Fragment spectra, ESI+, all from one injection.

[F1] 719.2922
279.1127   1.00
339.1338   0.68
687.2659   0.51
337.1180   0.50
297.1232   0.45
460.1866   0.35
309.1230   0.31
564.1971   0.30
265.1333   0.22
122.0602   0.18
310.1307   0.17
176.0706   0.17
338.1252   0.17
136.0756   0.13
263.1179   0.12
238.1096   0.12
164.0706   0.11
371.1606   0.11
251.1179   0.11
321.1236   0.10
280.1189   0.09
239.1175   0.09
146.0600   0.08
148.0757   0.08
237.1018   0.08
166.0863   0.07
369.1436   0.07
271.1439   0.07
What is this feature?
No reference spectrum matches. Formula candidates: C37H43N4O11+ (96% of fragment height). Losses from the precursor: CH4O to 687.2659. By mass alone: 136.0756 C8H10NO+, 122.0602 C7H8NO+. Energy setting: 27.5.

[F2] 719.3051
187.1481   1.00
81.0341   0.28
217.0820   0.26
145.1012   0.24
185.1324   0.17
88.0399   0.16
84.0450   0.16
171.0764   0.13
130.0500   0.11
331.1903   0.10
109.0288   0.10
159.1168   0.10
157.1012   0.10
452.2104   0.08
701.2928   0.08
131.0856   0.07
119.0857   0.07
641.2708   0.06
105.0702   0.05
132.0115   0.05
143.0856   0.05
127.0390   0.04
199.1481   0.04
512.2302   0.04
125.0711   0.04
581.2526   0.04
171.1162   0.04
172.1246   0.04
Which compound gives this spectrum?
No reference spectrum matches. Formula candidates: C37H47N6O5S2+ (100% of fragment height). By mass alone: 171.0764 C7H11N2O3+, 159.1168 C12H15+, 157.1012 C12H13+, 145.1012 C11H13+, 143.0856 C11H11+, 131.0856 C10H11+, 130.0500 C5H8NO3+, 119.0857 C9H11+, 109.0288 C6H5O2+, 105.0702 C8H9+, 88.0399 C3H6NO2+, 84.0450 C4H6NO+, 81.0341 C5H5O+. Energy setting: 27.5.

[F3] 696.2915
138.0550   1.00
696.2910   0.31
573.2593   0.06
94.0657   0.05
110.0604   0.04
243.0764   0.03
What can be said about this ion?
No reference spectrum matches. Formula candidates: C39H42N3O9+ (89% of fragment height). By mass alone: 138.0550 C7H8NO2+, 94.0657 C6H8N+. Energy setting: 27.5.

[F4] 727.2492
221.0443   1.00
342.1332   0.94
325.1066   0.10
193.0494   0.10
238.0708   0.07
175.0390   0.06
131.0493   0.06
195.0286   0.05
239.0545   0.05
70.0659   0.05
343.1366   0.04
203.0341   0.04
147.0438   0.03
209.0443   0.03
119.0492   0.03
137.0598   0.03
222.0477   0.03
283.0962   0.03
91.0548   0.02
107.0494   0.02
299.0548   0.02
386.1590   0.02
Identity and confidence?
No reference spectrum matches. Formula candidates: C39H39N2O12+ (93% of fragment height). Energy setting: 27.5.

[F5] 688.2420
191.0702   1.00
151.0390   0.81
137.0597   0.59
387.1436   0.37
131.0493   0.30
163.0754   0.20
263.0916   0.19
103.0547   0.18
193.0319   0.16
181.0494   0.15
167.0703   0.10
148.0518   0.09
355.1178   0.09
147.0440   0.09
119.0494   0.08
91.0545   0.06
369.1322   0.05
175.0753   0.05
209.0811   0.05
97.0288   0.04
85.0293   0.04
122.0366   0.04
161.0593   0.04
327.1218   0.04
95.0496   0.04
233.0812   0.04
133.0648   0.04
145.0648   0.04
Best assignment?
Ion formula probably C34H42NO12S+. (p = 0.53). Energy setting: 27.5.
Assigned peaks: 85.0293 C4H5O2+; 91.0545 C7H7+; 97.0288 C5H5O2+; 103.0547 C8H7+; 119.0494 C8H7O+; 131.0493 C9H7O+; 137.0597 C8H9O2+; 147.0440 C9H7O2+; 151.0390 C8H7O3+; 161.0593 C10H9O2+; 163.0754 C10H11O2+; 167.0703 C9H11O3+; 175.0753 C11H11O2+; 181.0494 C9H9O4+; 191.0702 C11H11O3+; 193.0319 C10H9O2S+; 209.0811 C11H13O4+; 263.0916 C14H15O5+; 327.1218 C23H19S+; 355.1178 C20H19O6+; 369.1322 C25H21OS+; 387.1436 C21H23O7+

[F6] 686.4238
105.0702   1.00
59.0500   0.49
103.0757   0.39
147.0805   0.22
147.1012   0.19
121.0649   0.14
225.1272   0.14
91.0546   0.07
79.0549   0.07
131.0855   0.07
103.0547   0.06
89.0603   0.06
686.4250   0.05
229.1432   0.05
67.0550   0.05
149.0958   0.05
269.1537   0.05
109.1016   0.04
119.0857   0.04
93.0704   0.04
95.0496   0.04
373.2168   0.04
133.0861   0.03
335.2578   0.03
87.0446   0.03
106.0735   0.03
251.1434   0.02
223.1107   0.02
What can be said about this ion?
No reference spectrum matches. No confident formula. By mass alone: 131.0855 C10H11+, 121.0649 C8H9O+, 105.0702 C8H9+, 103.0757 C5H11O2+, 103.0547 C8H7+, 91.0546 C7H7+, 89.0603 C4H9O2+. Energy setting: 27.5.

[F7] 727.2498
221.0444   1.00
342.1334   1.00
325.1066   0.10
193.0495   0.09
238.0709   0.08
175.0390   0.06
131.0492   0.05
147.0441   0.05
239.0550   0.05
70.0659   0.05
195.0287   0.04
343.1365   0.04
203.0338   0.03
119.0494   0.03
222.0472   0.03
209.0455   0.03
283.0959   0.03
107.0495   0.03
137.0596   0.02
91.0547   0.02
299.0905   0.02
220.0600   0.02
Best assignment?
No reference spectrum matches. Formula candidates: C39H39N2O12+ (94% of fragment height). Energy setting: 27.5.

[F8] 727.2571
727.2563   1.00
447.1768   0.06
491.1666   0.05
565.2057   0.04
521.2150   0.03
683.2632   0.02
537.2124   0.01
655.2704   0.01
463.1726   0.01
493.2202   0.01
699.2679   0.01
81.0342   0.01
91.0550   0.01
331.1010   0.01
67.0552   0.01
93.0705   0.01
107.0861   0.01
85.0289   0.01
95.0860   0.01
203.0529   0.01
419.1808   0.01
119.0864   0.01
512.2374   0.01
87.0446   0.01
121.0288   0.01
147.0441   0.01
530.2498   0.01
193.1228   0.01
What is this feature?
C35H44NaO15+; most likely C35H44O15 as [M+Na]+. No structure assigned. (p = 0.75). Energy setting: 27.5.
Assigned peaks: 67.0552 C5H7+; 81.0342 C5H5O+; 85.0289 C4H5O2+; 87.0446 C4H7O2+; 91.0550 C7H7+; 93.0705 C7H9+; 95.0860 C7H11+; 107.0861 C8H11+; 119.0864 C9H11+; 121.0288 C7H5O2+; 147.0441 C9H7O2+; 193.1228 C12H17O2+; 203.0529 C6H12NaO6+; 331.1010 C12H20NaO9+; 447.1768 C25H28NaO6+; 463.1726 C25H28NaO7+; 491.1666 C26H28NaO8+; 493.2202 C27H34NaO7+; 512.2374 C27H37NaO8+•; 521.2150 C28H34NaO8+; 537.2124 C30H33O9+; 565.2057 C29H34NaO10+; 727.2563 C35H44NaO15+ precursor

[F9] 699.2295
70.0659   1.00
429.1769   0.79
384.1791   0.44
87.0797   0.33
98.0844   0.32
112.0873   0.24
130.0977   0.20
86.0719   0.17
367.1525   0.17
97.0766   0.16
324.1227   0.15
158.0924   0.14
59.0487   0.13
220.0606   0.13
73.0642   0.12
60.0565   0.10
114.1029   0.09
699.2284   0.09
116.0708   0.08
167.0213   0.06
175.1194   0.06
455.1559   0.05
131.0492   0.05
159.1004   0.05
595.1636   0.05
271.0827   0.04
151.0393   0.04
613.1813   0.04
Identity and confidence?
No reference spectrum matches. No confident formula. By mass alone: 158.0924 C6H12N3O2+, 130.0977 C5H12N3O+, 116.0708 C5H10NO2+, 114.1029 C5H12N3+, 112.0873 C5H10N3+, 97.0766 C5H9N2+, 59.0487 C3H7O+. Energy setting: 27.5.

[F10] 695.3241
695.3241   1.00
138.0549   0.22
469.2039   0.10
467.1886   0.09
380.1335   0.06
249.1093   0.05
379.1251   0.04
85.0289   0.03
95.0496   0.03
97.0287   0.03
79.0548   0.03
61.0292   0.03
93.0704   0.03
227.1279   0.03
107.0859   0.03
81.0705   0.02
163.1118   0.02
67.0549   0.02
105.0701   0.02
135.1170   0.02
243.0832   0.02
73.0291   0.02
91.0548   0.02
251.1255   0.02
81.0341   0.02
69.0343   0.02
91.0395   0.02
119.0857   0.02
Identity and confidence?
Ion formula probably C33H52NaO14+. (p = 0.65). Energy setting: 27.5.
Assigned peaks: 61.0292 C2H5O2+; 67.0549 C5H7+; 69.0343 C4H5O+; 73.0291 C3H5O2+; 79.0548 C6H7+; 81.0341 C5H5O+; 81.0705 C6H9+; 85.0289 C4H5O2+; 91.0395 C3H7O3+; 91.0548 C7H7+; 93.0704 C7H9+; 95.0496 C6H7O+; 97.0287 C5H5O2+; 105.0701 C8H9+; 107.0859 C8H11+; 119.0857 C9H11+; 135.1170 C10H15+; 163.1118 C11H15O+; 227.1279 C12H19O4+; 243.0832 C9H16NaO6+; 249.1093 C12H18NaO4+; 251.1255 C12H20NaO4+; 379.1251 C15H23O11+; 467.1886 C21H32NaO10+; 469.2039 C21H34NaO10+; 695.3241 C33H52NaO14+ precursor

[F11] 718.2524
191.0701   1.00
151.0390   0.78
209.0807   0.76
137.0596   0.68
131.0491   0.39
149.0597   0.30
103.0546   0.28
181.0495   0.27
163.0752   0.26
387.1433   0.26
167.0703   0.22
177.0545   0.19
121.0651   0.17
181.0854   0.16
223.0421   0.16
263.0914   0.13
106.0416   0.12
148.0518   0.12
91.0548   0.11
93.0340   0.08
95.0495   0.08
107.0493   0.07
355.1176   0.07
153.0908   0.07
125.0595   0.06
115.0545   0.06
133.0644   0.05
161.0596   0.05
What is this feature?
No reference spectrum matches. Formula candidates: C29H45NNaO18+ (96% of fragment height). By mass alone: 125.0595 C7H9O2+, 121.0651 C8H9O+, 115.0545 C9H7+, 107.0493 C7H7O+, 103.0546 C8H7+, 95.0495 C6H7O+, 93.0340 C6H5O+, 91.0548 C7H7+. Energy setting: 27.5.

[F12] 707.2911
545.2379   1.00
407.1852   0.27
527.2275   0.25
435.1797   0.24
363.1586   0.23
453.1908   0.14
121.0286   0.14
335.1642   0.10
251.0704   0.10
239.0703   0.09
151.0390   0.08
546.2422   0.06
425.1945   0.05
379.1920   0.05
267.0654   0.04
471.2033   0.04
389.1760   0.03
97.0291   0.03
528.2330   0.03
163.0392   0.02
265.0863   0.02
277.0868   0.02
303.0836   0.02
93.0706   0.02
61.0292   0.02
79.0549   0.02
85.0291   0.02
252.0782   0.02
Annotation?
C35H47O15+; most likely C35H46O15 as [M+H]+. No structure assigned. (p = 0.81). Energy setting: 27.5.
Assigned peaks: 121.0286 C7H5O2+; 151.0390 C8H7O3+; 239.0703 C15H11O3+; 251.0704 C16H11O3+; 267.0654 C16H11O4+; 335.1642 C22H23O3+; 363.1586 C23H23O4+; 379.1920 C24H27O4+; 407.1852 C25H27O5+; 435.1797 C26H27O6+; 453.1908 C26H29O7+; 527.2275 C29H35O9+; 545.2379 C29H37O10+

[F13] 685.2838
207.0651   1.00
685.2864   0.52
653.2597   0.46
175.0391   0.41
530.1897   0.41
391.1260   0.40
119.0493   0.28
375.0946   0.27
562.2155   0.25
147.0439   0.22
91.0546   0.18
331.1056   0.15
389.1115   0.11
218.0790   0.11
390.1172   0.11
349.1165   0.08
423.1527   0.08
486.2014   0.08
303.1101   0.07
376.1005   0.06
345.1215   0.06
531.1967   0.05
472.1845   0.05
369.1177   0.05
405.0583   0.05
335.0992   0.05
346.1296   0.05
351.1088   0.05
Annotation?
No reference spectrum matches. No confident formula. Losses from the precursor: CH4O to 653.2597. By mass alone: 91.0546 C7H7+. Energy setting: 27.5.

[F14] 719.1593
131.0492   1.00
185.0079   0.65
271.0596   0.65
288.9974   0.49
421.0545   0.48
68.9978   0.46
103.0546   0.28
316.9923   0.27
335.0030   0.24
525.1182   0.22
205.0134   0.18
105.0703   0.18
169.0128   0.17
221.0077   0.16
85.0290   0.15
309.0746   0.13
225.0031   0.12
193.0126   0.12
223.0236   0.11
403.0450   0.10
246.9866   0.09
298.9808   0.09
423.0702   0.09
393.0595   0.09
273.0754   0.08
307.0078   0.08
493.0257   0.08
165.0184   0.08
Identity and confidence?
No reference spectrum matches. No confident formula. By mass alone: 105.0703 C8H9+, 103.0546 C8H7+, 85.0290 C4H5O2+. Energy setting: 27.5.

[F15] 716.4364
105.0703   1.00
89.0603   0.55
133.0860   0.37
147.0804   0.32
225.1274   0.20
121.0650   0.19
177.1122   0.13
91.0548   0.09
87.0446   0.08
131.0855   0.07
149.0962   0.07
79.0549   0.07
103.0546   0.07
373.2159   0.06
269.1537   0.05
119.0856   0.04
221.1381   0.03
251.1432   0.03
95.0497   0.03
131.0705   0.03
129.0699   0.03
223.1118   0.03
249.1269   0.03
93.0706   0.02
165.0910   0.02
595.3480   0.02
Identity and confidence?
Ion formula probably C40H62NO10+. (p = 0.57). Energy setting: 27.5.
Assigned peaks: 79.0549 C6H7+; 87.0446 C4H7O2+; 91.0548 C7H7+; 103.0546 C8H7+; 105.0703 C8H9+; 119.0856 C9H11+; 121.0650 C8H9O+; 131.0855 C10H11+; 147.0804 C10H11O+; 149.0962 C10H13O+; 225.1274 C16H17O+; 269.1537 C18H21O2+; 373.2159 C26H29O2+

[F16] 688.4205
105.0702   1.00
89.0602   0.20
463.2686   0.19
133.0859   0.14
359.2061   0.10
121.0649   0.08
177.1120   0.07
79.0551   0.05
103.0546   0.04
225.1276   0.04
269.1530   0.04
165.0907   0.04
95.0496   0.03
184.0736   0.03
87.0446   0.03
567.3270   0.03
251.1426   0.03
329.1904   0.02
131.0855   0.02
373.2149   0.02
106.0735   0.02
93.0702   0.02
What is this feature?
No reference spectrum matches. No confident formula. By mass alone: 133.0859 C6H13O3+, 121.0649 C8H9O+, 105.0702 C8H9+, 89.0602 C4H9O2+. Energy setting: 27.5.

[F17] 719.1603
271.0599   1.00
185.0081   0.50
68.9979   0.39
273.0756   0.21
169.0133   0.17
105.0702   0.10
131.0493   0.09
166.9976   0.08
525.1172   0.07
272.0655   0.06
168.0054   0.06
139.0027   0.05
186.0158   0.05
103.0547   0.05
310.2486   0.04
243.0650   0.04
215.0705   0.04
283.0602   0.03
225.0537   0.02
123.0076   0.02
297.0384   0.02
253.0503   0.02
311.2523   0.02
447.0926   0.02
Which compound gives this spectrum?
Ion formula probably C36H31O16+. (p = 0.83). Energy setting: 27.5.
Assigned peaks: 68.9979 C3HO2+; 103.0547 C8H7+; 105.0702 C8H9+; 131.0493 C9H7O+; 169.0133 C7H5O5+; 185.0081 C7H5O6+; 243.0650 C14H11O4+; 271.0599 C15H11O5+; 273.0756 C15H13O5+; 525.1172 C30H21O9+

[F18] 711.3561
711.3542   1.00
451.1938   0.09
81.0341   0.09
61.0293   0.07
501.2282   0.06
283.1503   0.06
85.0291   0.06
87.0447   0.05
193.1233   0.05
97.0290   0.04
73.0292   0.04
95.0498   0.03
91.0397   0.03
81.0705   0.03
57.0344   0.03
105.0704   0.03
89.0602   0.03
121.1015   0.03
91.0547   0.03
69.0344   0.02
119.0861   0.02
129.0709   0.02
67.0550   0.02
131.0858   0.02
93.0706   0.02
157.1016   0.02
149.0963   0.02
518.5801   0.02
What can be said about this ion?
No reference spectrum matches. No confident formula. By mass alone: 157.1016 C12H13+, 149.0963 C10H13O+, 131.0858 C10H11+, 121.1015 C9H13+, 119.0861 C9H11+, 105.0704 C8H9+, 97.0290 C5H5O2+, 95.0498 C6H7O+, 93.0706 C7H9+, 91.0547 C7H7+, 91.0397 C3H7O3+, 89.0602 C4H9O2+, 87.0447 C4H7O2+, 81.0705 C6H9+, 81.0341 C5H5O+. Energy setting: 27.5.

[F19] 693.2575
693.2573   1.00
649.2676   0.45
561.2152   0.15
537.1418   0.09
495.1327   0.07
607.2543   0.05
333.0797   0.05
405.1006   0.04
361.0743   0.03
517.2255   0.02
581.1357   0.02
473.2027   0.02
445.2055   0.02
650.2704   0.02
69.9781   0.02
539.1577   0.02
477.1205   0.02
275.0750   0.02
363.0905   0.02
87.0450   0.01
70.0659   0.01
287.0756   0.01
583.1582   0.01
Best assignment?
C28H46NaO18+; most likely C28H46O18 as [M+Na]+. No structure assigned. Class: Organooxygen compounds. (p = 0.85). Energy setting: 27.5.
Assigned peaks: 333.0797 C11H18NaO10+; 361.0743 C12H18NaO11+; 405.1006 C14H22NaO12+; 445.2055 C19H34NaO10+; 473.2027 C22H33O11+; 495.1327 C17H28NaO15+; 517.2255 C22H38NaO12+; 537.1418 C19H30NaO16+; 539.1577 C19H32NaO16+; 561.2152 C23H38NaO14+; 649.2676 C27H46NaO16+ (loss of CO2); 693.2573 C28H46NaO18+ precursor

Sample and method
Organism listed for the study: Scutellaria barbata
MS platform: Q Exactive
Data set: Reference metabolome of Scutellaria barbata, several tissues, redundant spectra removed
